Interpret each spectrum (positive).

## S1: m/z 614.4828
85.1007 2 C6H13+
87.0427 1 C4H7O2+
89.0581 12
90.0618 1
97.1013 1
99.1168 1
113.1308 1 C8H17+
117.0900 1 C6H13O2+
127.1477 1 C9H19+
131.0718 1
133.0841 12
141.1631 1
177.1121 9 C8H17O4+
183.2098 2 C13H27+
184.2147 1
221.1387 2 C10H21O5+
227.2389 1
265.1634 1 C12H25O6+
266.1666 1
271.2625 2 C17H35O2+
309.1916 1
315.2855 2
325.2019 1
327.2013 1
353.2108 1
371.2302 1
415.2523 5 C18H39O10+
465.3804 1
553.4404 1
597.4583 23 C31H65O10+ loss of NH3
598.4619 9
599.4663 2
611.4736 1
612.4032 1
612.4872 1
614.4839 100 C31H68NO10+ (precursor)
ID: [M+NH4]+ of C31H64O10; a weak lead is CCCCCCCCCCCCCOCCOCCOCCOCCOCCOCCOCCOCCOCCO or something close to it. Estimated probability 0.51. RT 6.7 min.
Candidates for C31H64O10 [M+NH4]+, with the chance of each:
CCCCCCCCCCCCCOCCOCCOCCOCCOCCOCCOCCOCCOCCO, p=0.37
CC(C)CCCCCCCCCCOCCOCCOCCOCCOCCOCCOCCOCCOCCO, p=0.06
CCCCCCCCCCC(C)COCCOCCOCCOCCOCCOCCOCCOCCOCCO, p=0.04
not listed, p=0.53

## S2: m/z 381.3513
81.0689 14 C6H9+
82.0739 4
83.0848 5 C6H11+
85.0992 5
89.0583 5
93.0712 4
95.0854 12 C7H11+
97.0999 9 C7H13+
105.0696 5 C8H9+
109.0903 5
117.0706 5
123.1168 8 C9H15+
124.1218 4
127.1350 4
131.0809 6
133.0987 10
145.1006 20 C11H13+
147.1177 13
149.0566 5
157.1099 4
159.1174 16 C12H15+
161.1315 5 C12H17+
163.1464 7 C12H19+
171.1113 6
173.1323 9 C13H17+
185.1324 7 C14H17+
195.1251 5
197.1252 4
213.1614 4 C16H21+
233.2272 5 C17H29+
236.9704 4
255.2109 8 C19H27+
261.2541 9
294.7990 4
379.3302 7
381.3493 100 C28H45+ (precursor)
ID: Ion formula probably C28H45+. Estimated probability 0.84. RT 6.8 min.
Candidates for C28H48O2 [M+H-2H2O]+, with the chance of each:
CC(C)C(C)CCC(C)C1CCC2C3C(O)C=C4CC(O)CCC4(C)C3CCC12C, p=0.06
CC(C)CCCCC(C)C1CCC2C3C(O)C=C4CC(O)CCC4(C)C3CCC12C (in silico), p=0.04
not listed, p=0.90

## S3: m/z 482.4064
85.0998 3
89.0583 40
90.0608 2
111.1141 2
113.1309 5 C8H17+
133.0842 40
134.0865 2
151.0935 2
177.1119 14
178.1130 4
183.2124 4
195.1187 4
221.1514 2
239.1470 4 C10H23O6+
254.1483 2
271.2685 3
272.2625 3
283.1335 2
283.1736 33 C12H27O7+
284.1805 5
315.2812 2
376.4141 1
421.3569 3
435.2717 2
447.3192 2
465.3781 100 C25H53O7+ loss of NH3
466.2192 2
466.3804 26
467.3777 5
468.3835 1
471.3177 2
479.3106 2
479.3414 2
479.3916 3
480.5439 2
482.4059 39 C25H56NO7+ (precursor)
ID: Likely formula C25H52O7 ([M+NH4]+, ion C25H56NO7+). Likely class: Organooxygen compounds. Estimated probability 0.89. RT 6.8 min.
Candidates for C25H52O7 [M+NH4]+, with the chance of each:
CCCCCCCCCCCCCOCCOCCOCCOCCOCCOCCO, p=0.33
CC(C)CCCCCCCCCCOCCOCCOCCOCCOCCOCCO, p=0.15
not listed, p=0.52

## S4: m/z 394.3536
83.0812 8
85.0982 3
87.0403 5
89.0586 29
90.0436 2
107.0699 3
113.0920 2
113.1354 3
123.1229 3
133.0863 20
142.9018 3
145.0981 4
149.1237 2
151.0928 8
152.1202 3
153.1292 3
157.1002 6
172.1165 2
177.1156 9
183.2123 3
195.1213 67 C8H19O5+
196.1049 3
196.1220 5
223.0934 3
239.0751 3
242.8901 3
258.2329 2
271.2589 3
326.2531 2
333.2966 5 C19H41O4+ loss of C2H7NO
377.2549 4
377.3274 100 C21H45O5+ loss of NH3
378.2578 3
378.3315 25
392.3436 4
394.3560 5
ID: Likely formula C21H44O5 ([M+NH4]+, ion C21H48NO5+). Likely class: Organooxygen compounds. Estimated probability 0.90. RT 6.8 min.
Candidates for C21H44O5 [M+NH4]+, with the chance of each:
2-[2-[2-(2-tridecoxyethoxy)ethoxy]ethoxy]ethanol, CCCCCCCCCCCCCOCCOCCOCCOCCO, p=0.25
2-[2-[2-[2-(11-methyldodecoxy)ethoxy]ethoxy]ethoxy]ethanol, CC(C)CCCCCCCCCCOCCOCCOCCOCCO, p=0.03
not listed, p=0.72

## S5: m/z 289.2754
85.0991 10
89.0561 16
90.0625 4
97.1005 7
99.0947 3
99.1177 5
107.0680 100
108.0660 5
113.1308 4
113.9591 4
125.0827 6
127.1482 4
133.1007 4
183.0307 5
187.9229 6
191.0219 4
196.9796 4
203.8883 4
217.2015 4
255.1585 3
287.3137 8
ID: Ion formula probably C17H37O3+. A better scan would help confirm this. Some main peaks are unassigned, so the spectrum may be mixed. RT 6.9 min.

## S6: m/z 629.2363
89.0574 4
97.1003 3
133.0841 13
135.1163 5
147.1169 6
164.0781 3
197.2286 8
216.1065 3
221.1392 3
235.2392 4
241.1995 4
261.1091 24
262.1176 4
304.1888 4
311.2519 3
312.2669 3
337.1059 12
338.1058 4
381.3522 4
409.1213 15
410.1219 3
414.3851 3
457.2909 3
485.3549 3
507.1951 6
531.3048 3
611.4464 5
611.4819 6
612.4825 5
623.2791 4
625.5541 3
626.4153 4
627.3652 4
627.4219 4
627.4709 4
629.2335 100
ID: Fragments with one fitting formula: 147.1169 C11H15+, 135.1163 C10H15+, 97.1003 C7H13+. RT 6.9 min.

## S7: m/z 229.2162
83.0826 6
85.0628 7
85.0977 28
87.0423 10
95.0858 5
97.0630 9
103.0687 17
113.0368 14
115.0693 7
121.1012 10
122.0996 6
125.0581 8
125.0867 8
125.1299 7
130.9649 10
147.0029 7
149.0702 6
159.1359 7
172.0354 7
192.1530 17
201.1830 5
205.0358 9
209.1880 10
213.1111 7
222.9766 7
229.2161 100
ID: Ion formula probably C14H29O2+. RT 6.9 min.

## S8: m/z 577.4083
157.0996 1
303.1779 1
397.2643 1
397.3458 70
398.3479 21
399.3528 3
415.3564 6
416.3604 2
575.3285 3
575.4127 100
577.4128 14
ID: Ion formula probably C34H57O7+. A better scan would help confirm this. Some main peaks are unassigned, so the spectrum may be mixed. RT 6.9 min.

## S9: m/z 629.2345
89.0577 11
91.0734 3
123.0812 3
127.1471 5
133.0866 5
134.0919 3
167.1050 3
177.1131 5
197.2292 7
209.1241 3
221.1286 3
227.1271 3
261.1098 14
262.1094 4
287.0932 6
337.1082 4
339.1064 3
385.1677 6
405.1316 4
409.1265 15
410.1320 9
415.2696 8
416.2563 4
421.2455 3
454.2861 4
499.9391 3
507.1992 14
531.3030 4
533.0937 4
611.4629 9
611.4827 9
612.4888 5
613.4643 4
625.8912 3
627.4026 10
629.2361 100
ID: Fragments with one fitting formula: 127.1471 C9H19+. RT 6.9 min.

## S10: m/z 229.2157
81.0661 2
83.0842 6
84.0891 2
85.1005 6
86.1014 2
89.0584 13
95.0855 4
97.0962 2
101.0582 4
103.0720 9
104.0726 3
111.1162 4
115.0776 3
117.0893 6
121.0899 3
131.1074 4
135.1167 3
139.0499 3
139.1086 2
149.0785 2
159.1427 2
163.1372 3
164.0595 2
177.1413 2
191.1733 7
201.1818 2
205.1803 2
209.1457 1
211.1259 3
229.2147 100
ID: Likely formula C14H28O2 ([M+H]+, ion C14H29O2+). RT 6.9 min.

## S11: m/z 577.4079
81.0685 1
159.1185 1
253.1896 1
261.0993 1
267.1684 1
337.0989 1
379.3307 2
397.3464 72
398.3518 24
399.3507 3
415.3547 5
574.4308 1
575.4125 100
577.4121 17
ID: Ion formula probably C34H57O7+. A better scan would help confirm this. RT 6.9 min.

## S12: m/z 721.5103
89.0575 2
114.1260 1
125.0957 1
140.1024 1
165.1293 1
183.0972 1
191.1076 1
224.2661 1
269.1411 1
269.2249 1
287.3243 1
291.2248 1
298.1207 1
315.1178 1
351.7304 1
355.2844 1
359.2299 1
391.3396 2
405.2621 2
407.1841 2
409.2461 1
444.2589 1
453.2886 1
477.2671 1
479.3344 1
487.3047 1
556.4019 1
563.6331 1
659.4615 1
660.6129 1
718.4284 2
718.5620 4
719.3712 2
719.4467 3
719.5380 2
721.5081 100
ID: Ion formula probably C36H74NaO12+. This ion alone may not settle the call. RT 6.9 min.

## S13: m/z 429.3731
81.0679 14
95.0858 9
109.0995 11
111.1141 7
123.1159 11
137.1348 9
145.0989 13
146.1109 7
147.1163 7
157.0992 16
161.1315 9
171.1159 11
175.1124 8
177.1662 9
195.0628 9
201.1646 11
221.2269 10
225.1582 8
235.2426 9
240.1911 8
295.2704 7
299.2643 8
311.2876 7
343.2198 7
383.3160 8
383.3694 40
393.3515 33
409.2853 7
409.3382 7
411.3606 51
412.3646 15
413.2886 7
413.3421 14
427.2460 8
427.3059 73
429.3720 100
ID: Ion formula C29H49O2+; adduct and structure open. A better scan would help confirm this. RT 6.9 min.

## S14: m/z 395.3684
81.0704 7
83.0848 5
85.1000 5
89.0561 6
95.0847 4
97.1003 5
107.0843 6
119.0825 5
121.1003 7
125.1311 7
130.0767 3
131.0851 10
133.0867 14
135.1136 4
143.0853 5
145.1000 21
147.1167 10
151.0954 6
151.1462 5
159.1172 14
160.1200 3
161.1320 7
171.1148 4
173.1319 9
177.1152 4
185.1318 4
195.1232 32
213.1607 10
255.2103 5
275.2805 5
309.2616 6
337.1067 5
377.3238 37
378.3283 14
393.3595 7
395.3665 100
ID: Ion formula probably C29H47+. A better scan would help confirm this. RT 6.9 min.

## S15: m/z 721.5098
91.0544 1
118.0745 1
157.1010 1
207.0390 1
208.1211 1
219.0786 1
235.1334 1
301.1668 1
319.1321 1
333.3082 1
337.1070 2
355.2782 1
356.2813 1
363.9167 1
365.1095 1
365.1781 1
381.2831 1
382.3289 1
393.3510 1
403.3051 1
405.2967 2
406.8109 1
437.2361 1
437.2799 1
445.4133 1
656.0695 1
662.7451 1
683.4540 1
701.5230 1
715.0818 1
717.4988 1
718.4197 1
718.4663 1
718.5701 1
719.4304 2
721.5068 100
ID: Ion formula probably C36H74NaO12+. This ion alone may not settle the call. RT 6.9 min.

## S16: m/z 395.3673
81.0682 7
93.0685 2 C7H9+
95.0838 4
97.1000 3 C7H13+
105.0668 2
107.0845 3 C8H11+
111.1143 3
119.0827 3
121.1020 2
123.1149 2
125.1310 3 C9H17+
131.0838 3 C10H11+
133.1000 10 C10H13+
135.1144 2
139.1468 2 C10H19+
145.0999 13 C11H13+
147.1165 7 C11H15+
157.0994 4 C12H13+
159.1159 14 C12H15+
160.1203 3
161.1326 3 C12H17+
173.1316 5 C13H17+
175.1494 2
185.1326 2 C14H17+
195.1217 5
199.1462 2 C15H19+
201.1633 3 C15H21+
213.1628 3 C16H21+
215.1765 2
241.1933 2 C18H25+
255.2117 4 C19H27+
275.2732 2 C20H35+
301.2873 2 C22H37+ loss of C7H10
377.3268 7
378.3318 2
395.3672 100 C29H47+ (precursor)
ID: Ion formula probably C29H47+. Estimated probability 0.88. RT 6.9 min.
Candidates, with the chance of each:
Ikshusterol, CCC(CCC(C)C1CCC2C3C(O)C=C4CC(O)CCC4(C)C3CCC12C)C(C)C as [M+H-2H2O]+, p=0.19
Stigmast-4-ene-3,6-diol, CCC(CCC(C)C1CCC2C3CC(O)C4=CC(O)CCC4(C)C3CCC12C)C(C)C as [M+H-2H2O]+, p=0.04
CCC(CCC(C)C1CCC2C3C=CC4=CC=CCC4(C)C3CCC12C)C(C)C as [M+H]+, p=0.04
not listed, p=0.73

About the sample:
Source: Homo sapiens
Mass spectrometer: maXis
Material: feces
Dataset: Danone fermentation study
Accession: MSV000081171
